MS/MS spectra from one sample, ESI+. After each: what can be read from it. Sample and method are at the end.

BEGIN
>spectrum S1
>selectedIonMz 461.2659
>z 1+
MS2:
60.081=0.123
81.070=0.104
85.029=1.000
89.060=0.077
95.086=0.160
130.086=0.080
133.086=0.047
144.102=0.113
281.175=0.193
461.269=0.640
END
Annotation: Small ions: 144.102 C7H14NO2+, 130.086 C6H12NO2+, 95.086 C7H11+, 89.060 C4H9O2+, 85.029 C4H5O2+, 81.070 C6H9+, 60.081 C3H10N+. Possible markers: 85.029 (the acylcarnitine marker). RT 249 s.

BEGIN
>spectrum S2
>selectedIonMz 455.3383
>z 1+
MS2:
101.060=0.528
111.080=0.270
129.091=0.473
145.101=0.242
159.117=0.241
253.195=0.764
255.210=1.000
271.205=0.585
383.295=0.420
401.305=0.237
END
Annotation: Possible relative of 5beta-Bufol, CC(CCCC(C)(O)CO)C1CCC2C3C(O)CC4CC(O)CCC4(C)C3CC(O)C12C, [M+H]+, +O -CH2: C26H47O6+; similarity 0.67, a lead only. Formula candidates: C27H43N4O2+ (100% of fragment height). Small ions: 159.117 C12H15+, 145.101 C11H13+, 129.091 C7H13O2+, 111.080 C7H11O+, 101.060 C5H9O2+. RT 252 s.

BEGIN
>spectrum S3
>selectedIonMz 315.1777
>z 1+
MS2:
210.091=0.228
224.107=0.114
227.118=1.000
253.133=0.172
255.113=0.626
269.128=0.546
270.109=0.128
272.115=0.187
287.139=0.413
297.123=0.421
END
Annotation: Best ion formula, uncertain: C14H28NaO6+. Another ion of the same compound would help confirm this. Much of the strong signal is not assigned to this ion. RT 248 s.

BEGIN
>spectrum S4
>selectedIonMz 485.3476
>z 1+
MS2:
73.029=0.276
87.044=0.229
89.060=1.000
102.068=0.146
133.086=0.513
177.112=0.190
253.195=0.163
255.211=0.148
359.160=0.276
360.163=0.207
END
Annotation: Formula candidates: C27H49O7+ (69% of fragment height). Small ions: 89.060 C4H9O2+, 87.044 C4H7O2+, 73.029 C3H5O2+. Possible markers: 89.060 (polyethylene glycol unit). RT 247 s.

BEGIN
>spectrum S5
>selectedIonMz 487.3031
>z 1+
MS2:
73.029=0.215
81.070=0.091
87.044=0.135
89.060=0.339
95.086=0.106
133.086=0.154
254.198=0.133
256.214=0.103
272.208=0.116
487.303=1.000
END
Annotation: Small ions: 95.086 C7H11+, 89.060 C4H9O2+, 87.044 C4H7O2+, 81.070 C6H9+, 73.029 C3H5O2+. Possible markers: 89.060 (polyethylene glycol unit). RT 246 s.

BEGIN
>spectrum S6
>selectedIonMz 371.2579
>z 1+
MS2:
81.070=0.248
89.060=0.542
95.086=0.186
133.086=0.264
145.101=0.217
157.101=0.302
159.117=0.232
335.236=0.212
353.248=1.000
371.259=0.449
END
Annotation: Ion C24H35O3+, likely [M+H-2H2O]+ of C24H38O5; structure open. Likely class: Steroids and steroid derivatives. RT 245 s.
Peak formulas, by exact mass: 81.070: C6H9+; 95.086: C7H11+; 145.101: C11H13+; 157.101: C12H13+; 159.117: C12H15+; 335.236: C24H31O+ (loss of 2 H2O); 353.248: C24H33O2+ (loss of H2O); 371.259: C24H35O3+ (precursor)

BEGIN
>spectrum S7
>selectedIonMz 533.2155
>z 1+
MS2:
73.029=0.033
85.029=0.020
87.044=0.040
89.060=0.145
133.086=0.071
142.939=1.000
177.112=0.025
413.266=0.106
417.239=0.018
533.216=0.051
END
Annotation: Formula candidates: C25H42O6PS2+ (82% of fragment height). If right, neutral C25H41O6PS2, [M+H]+. Small ions: 89.060 C4H9O2+. RT 252 s.

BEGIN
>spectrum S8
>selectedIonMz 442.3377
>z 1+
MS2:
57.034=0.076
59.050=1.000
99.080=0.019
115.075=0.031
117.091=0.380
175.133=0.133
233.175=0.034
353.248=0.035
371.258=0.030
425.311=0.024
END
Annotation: [M+NH4]+ of C21H44O8, probably PPG (7), CC(O)COC(C)COC(C)COC(C)COC(C)COC(C)COC(C)CO. Likely class: Organooxygen compounds. RT 249 s.
Peak formulas, by exact mass: 57.034: C3H5O+; 59.050: C3H7O+; 117.091: C6H13O2+; 175.133: C9H19O3+
Candidates for C21H44O8 [M+NH4]+, with the chance of each: PPG (7), CC(O)COC(C)COC(C)COC(C)COC(C)COC(C)COC(C)CO, p=0.86; CC(O)COCC(C)OCC(C)OCC(C)OCC(C)OCC(C)OCC(C)O, p=0.03; something else, p=0.11

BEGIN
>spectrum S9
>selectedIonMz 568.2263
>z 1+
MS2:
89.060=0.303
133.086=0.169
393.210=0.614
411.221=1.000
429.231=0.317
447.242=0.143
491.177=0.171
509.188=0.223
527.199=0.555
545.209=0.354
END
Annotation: Small ions: 89.060 C4H9O2+. Possible markers: 89.060 (polyethylene glycol unit). RT 250 s.

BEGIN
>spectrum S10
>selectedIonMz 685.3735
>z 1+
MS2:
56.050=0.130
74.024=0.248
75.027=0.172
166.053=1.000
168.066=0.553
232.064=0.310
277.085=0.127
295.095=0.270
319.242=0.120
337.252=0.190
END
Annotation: Small ions: 168.066 C8H10NO3+, 74.024 C2H4NO2+, 56.050 C3H6N+. RT 250 s.

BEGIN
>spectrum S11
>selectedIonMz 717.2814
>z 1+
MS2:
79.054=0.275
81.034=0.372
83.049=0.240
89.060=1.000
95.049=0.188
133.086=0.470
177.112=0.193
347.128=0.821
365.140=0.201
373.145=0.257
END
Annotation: Formula candidates: C29H49O20+ (96% of fragment height); C30H45N4O16+ (96% of fragment height). If right, neutral C29H48O20, [M+H]+. If C29H49O20+: fragments: 373.145 C24H21O4+, 365.140 C22H21O5+, 347.128 C22H19O4+, 177.112 C8H17O4+, 95.049 C6H7O+, 89.060 C4H9O2+, 83.049 C5H7O+, 81.034 C5H5O+, 79.054 C6H7+. RT 254 s.

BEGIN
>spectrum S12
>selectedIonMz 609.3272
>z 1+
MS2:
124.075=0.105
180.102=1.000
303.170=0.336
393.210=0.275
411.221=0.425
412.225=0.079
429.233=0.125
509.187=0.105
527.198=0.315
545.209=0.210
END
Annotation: Ion C33H45N4O7+, likely [M+H]+ of C33H44N4O7; structure open. Likely class: Tetrapyrroles and derivatives. This scan alone may not settle the call. RT 250 s.
Peak formulas, by exact mass: 124.075: C7H10NO+; 180.102: C10H14NO2+; 303.170: C17H23N2O3+
Candidates for C33H44N4O7 [M+H]+, with the chance of each: CCC1=C(C)C(Cc2[nH]c(Cc3[nH]c(CC4NC(=O)C(C)=C4CCO)c(C)c3CCC(=O)O)c(CCC(=O)O)c2C)NC1=O, p=0.25; CC=C1C(=O)NC(Cc2[nH]c(Cc3[nH]c(=CC4NC(=O)C(C)C4CC)c(=CO)c3CCC(=O)O)c(CCC(=O)O)c2C)C1C, p=0.03; CCC1C(=O)NC(Cc2[nH]c(Cc3[nH]c(C=C4NC(=O)C(C)C4CC)c(C)c3CCC(=O)O)c(CCC(=O)O)c2C)C1=CO, p=0.03; something else, p=0.69

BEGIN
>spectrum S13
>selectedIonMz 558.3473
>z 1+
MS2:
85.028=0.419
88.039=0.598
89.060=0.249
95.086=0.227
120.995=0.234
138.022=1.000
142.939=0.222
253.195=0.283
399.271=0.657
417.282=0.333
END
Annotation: Best ion formula, uncertain: C25H52NO12+. This scan alone may not settle the call. RT 251 s.
Peak formulas, by exact mass: 85.028: C4H5O2+; 89.060: C4H9O2+; 95.086: C7H11+; 253.195: C19H25+

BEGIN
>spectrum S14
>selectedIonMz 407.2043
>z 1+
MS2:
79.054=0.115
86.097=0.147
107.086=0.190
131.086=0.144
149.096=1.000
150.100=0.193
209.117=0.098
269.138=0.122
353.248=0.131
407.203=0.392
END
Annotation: Small ions: 149.096 C10H13O+, 131.086 C10H11+, 107.086 C8H11+, 86.097 C5H12N+, 79.054 C6H7+. RT 246 s.

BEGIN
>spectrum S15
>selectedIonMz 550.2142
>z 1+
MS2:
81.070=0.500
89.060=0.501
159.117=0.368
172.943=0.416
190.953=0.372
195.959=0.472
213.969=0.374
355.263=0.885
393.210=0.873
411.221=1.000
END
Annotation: Small ions: 159.117 C12H15+, 89.060 C4H9O2+, 81.070 C6H9+. Possible markers: 89.060 (polyethylene glycol unit). RT 251 s.

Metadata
Source: Homo sapiens
Acquired on: Q Exactive
Study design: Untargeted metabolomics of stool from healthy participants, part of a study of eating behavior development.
Run details: clinical group: healthy; extract: ethanol-water (9:1); material: stool; method: C18 RP-UHPLC, Q Exactive, positive mode
Project: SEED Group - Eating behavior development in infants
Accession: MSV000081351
